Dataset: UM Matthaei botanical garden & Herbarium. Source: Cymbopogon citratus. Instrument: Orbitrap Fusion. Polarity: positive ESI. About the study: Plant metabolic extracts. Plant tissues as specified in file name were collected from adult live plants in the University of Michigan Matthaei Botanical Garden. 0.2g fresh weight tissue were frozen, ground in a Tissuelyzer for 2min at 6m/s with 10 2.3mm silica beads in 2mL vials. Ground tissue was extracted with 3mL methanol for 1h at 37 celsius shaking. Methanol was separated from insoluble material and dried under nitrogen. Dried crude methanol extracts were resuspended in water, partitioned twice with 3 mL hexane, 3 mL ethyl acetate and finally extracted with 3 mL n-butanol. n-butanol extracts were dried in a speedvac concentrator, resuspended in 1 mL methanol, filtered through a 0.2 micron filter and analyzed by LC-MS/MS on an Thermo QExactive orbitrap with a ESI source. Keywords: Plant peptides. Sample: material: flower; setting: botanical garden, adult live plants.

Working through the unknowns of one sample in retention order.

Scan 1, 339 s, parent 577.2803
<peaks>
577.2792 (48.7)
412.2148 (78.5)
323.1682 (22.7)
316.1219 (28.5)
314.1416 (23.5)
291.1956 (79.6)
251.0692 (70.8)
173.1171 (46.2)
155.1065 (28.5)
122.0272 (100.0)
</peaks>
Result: Unassigned.

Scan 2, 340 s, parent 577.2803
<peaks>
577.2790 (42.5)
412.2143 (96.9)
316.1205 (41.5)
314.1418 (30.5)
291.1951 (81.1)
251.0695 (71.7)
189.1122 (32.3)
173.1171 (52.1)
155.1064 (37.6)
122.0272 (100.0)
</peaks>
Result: Not annotated.

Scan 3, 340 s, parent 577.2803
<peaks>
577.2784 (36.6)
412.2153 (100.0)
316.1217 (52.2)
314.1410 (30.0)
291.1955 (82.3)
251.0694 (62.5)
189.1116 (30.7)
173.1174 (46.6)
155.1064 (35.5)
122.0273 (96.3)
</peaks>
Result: No annotation.

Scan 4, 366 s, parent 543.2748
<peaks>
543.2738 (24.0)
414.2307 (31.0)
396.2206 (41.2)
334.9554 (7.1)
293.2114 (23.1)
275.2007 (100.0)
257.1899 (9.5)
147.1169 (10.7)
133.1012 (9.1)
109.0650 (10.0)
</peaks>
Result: Neutral losses: C5H7NO3 to 414.2307. By mass alone: 147.1169 C11H15+, 133.1012 C10H13+, 109.0650 C7H9O+. Ranked ion formulas (unconfirmed): C26H43N2O8S+ (score 0.19, explains 96%).

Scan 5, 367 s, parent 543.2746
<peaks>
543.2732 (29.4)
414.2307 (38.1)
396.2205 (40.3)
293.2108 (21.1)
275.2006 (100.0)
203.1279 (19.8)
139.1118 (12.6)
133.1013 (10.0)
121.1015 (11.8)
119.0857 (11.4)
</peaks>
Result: Neutral losses: C5H7NO3 to 414.2307. By mass alone: 133.1013 C10H13+, 121.1015 C9H13+, 119.0857 C9H11+. Ranked ion formulas (unconfirmed): C27H44O9P+ (score 0.38, explains 97%); C26H43N2O8S+ (score 0.36, explains 100%).

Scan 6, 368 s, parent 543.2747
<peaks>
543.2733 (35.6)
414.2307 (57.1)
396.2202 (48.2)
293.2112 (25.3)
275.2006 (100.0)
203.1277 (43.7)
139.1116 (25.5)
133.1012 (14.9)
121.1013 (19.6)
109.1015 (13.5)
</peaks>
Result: Neutral losses: C5H7NO3 to 414.2307. By mass alone: 133.1012 C10H13+, 121.1013 C9H13+, 109.1015 C8H13+. Ranked ion formulas (unconfirmed): C26H43N2O8S+ (score 0.36, explains 100%).

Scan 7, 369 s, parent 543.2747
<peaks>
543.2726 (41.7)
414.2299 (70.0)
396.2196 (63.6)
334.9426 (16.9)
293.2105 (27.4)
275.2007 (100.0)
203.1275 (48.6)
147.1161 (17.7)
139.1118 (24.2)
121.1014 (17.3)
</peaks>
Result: By mass alone: 121.1014 C9H13+.

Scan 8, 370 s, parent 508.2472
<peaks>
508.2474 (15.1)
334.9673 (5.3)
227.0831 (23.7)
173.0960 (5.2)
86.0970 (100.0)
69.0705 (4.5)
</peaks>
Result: By mass alone: 86.0970 C5H12N+. Ranked ion formulas (unconfirmed): C26H39NO7P+ (score 0.13, explains 79%).
